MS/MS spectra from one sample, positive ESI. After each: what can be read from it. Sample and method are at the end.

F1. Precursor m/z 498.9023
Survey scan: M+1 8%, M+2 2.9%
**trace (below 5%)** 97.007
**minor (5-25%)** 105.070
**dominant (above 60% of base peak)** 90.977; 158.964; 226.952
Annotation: Probably not a sample metabolite as such: salt cluster ion, C7H3O10F6Na6+. Retention 23.4 min. CE 27.5.

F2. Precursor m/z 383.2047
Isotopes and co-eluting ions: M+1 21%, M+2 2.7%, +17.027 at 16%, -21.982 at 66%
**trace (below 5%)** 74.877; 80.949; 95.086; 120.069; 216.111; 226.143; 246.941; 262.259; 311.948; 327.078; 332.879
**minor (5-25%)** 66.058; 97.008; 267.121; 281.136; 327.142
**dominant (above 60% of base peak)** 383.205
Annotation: The ion is C18H32NaO7+. A better scan would help confirm this. Retention 23.4 min. CE 27.5.

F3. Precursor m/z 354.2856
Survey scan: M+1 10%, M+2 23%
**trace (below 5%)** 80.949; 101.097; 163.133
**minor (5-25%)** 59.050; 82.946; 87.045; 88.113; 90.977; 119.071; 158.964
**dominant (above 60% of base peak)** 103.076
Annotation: Tentatively CCCCOCCOCCOCOCCOCCOCCCC (C17H36O6, [M+NH4]+). Retention 23.4 min. CE 27.5.
Structure candidates for C17H36O6 [M+NH4]+, most likely first: CCCCOCCOCCOCOCCOCCOCCCC, p=61%; not listed, p=39%

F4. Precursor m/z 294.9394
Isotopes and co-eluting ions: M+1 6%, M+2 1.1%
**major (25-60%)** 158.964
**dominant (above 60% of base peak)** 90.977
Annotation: Reads as inorganic or metal-containing ion. Retention 23.4 min. CE 27.5.

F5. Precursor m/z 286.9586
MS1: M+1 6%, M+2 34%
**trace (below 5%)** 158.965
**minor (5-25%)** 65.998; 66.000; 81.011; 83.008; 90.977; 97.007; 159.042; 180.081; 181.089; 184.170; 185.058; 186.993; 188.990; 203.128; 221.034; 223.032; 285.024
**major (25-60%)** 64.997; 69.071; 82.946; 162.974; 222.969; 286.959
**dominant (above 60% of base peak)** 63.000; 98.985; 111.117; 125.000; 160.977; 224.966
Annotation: The ion is C6H13Cl3O4P+. What was isolated is the M+2 isotope of that ion. Retention 23.4 min. CE 27.5.

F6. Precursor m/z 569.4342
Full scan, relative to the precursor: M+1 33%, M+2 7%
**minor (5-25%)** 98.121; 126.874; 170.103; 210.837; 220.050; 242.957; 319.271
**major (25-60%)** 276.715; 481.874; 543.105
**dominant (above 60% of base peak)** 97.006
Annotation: The ion is C35H62KO3+. Another ion of the same compound would help confirm this. Much of the strong signal is not assigned to this ion. Retention 23.4 min. CE 27.5.

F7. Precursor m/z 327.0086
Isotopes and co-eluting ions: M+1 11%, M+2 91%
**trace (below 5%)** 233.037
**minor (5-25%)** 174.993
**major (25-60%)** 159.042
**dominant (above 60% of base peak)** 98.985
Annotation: Best ion formula, uncertain: C9H19Cl3O4P+. Retention 23.5 min. CE 27.5.

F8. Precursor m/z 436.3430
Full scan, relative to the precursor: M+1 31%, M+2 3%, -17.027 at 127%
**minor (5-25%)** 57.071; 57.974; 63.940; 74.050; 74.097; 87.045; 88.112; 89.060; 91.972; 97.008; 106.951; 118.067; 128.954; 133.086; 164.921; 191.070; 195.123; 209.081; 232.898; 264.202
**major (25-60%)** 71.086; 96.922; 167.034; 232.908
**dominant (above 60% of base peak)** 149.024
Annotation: Peaks explained: 167.034 C8H7O4+, 149.024 C8H5O3+, 71.086 C5H11+, 57.071 C4H9+. Best ion formula, uncertain: C26H46NO4+. Likely class: Benzene and substituted derivatives. Retention 23.5 min. CE 27.5.

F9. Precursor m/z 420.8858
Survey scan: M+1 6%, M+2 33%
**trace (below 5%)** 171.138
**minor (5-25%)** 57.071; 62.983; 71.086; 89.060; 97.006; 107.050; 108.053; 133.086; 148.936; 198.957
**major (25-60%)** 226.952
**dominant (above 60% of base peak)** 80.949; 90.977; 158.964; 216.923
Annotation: Reads as inorganic or metal-containing ion. Retention 23.5 min. CE 27.5.

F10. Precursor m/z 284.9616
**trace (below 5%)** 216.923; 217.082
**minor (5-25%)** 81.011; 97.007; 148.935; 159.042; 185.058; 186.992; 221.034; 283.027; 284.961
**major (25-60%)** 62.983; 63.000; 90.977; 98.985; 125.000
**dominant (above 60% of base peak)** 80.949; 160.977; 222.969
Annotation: Best structure, with high confidence: Tris(2-chloroethyl) phosphate, O=P(OCCCl)(OCCCl)OCCCl (C6H12Cl3O4P, [M+H]+). Likely class: Organic phosphoric acids and derivatives. The spectrum may be mixed. Retention 23.5 min. CE 27.5.
Structure candidates for C6H12Cl3O4P [M+H]+, most likely first: Tris(2-chloroethyl) phosphate, O=P(OCCCl)(OCCCl)OCCCl, p=99%; not listed, p=1%

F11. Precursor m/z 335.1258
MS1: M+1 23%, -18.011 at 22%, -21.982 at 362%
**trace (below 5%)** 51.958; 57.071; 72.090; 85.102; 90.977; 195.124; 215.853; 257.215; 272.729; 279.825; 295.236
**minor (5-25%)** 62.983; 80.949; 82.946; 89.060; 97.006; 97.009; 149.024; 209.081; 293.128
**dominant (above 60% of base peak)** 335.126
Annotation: The ion is C19H20NaO4+. Another ion of the same compound would help confirm this. Retention 23.5 min. CE 27.5.

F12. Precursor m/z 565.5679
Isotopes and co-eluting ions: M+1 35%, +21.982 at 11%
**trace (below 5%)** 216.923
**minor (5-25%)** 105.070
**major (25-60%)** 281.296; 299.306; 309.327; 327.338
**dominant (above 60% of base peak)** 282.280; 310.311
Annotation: Peaks explained: 310.311 C20H40NO+, 309.327 C20H41N2+, 282.280 C18H36NO+, 281.296 C18H37N2+. [M+H]+ of C36H72N2O2; probably N-[2-(hexadecanoylamino)ethyl]octadecanamide, CCCCCCCCCCCCCCCCCC(=O)NCCNC(=O)CCCCCCCCCCCCCCC or a near isomer. Likely class: Fatty Acyls. Retention 23.5 min. CE 27.5.
Structure candidates for C36H72N2O2 [M+H]+, most likely first: N-[2-(hexadecanoylamino)ethyl]octadecanamide, CCCCCCCCCCCCCCCCCC(=O)NCCNC(=O)CCCCCCCCCCCCCCC, p=72%; not listed, p=28%

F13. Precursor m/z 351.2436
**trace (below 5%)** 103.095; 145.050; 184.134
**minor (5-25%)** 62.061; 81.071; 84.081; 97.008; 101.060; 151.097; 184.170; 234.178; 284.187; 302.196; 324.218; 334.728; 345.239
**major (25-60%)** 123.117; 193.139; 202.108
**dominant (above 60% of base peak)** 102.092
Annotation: By mass alone: 123.117 C9H15+, 102.092 C5H12NO+, 101.060 C5H9O2+, 84.081 C5H10N+, 81.071 C6H9+, 62.061 C2H8NO+. The spectrum may be mixed. Retention 23.5 min. CE 27.5.

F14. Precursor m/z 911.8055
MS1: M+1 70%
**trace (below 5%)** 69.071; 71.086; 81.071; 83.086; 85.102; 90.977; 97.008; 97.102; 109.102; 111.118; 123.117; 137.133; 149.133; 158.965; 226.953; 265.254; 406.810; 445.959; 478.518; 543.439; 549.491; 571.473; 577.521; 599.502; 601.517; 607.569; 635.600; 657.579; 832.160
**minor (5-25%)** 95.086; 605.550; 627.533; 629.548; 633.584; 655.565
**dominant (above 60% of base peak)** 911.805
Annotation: C57H108NaO6+; most likely C57H108O6 as [M+Na]+. No structure assigned. Likely class: Glycerolipids. Retention 23.5 min. CE 27.5.

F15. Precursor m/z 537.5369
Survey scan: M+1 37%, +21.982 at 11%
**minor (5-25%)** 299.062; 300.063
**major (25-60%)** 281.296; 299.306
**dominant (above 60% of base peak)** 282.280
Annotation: [M+H]+ of C34H68N2O2; probably N-[2-(hexadecanoylamino)ethyl]hexadecanamide, CCCCCCCCCCCCCCCC(=O)NCCNC(=O)CCCCCCCCCCCCCCC or a near isomer. Likely class: Fatty Acyls. Retention 23.6 min. CE 27.5.
Structure candidates for C34H68N2O2 [M+H]+, most likely first: N-[2-(hexadecanoylamino)ethyl]hexadecanamide, CCCCCCCCCCCCCCCC(=O)NCCNC(=O)CCCCCCCCCCCCCCC, p=73%; 2-hexyl-N-[2-(2-hexyldecanoylamino)ethyl]decanamide, CCCCCCCCC(CCCCCC)C(=O)NCCNC(=O)C(CCCCCC)CCCCCCCC, p=4%; not listed, p=23%

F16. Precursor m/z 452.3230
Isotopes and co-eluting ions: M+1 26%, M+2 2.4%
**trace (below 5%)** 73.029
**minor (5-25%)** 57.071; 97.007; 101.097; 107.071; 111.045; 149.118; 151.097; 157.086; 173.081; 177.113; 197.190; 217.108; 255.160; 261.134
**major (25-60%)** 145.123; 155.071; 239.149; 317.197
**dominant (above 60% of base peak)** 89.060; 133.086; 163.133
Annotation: Likely Bis[2-(2-butoxyethoxy)ethyl] hexandioate, CCCCOCCOCCOC(=O)CCCCC(=O)OCCOCCOCCCC (C22H42O8, [M+NH4]+). Retention 23.6 min. CE 27.5.
Structure candidates for C22H42O8 [M+NH4]+, most likely first: Bis[2-(2-butoxyethoxy)ethyl] hexandioate, CCCCOCCOCCOC(=O)CCCCC(=O)OCCOCCOCCCC, p=72%; not listed, p=28%

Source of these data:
Sample origin: Homo sapiens
MS platform: Thermo Q Exactive Orbitrap
Study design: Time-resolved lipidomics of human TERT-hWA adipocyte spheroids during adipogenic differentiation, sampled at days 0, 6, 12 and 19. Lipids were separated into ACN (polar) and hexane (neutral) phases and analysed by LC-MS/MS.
Extract: hexane phase
Treatment: adipogenic differentiation cocktail
Method: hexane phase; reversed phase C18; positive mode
Strain: TERT-hWA
Time: day 12
Material: Adipocyte spheroids
Title: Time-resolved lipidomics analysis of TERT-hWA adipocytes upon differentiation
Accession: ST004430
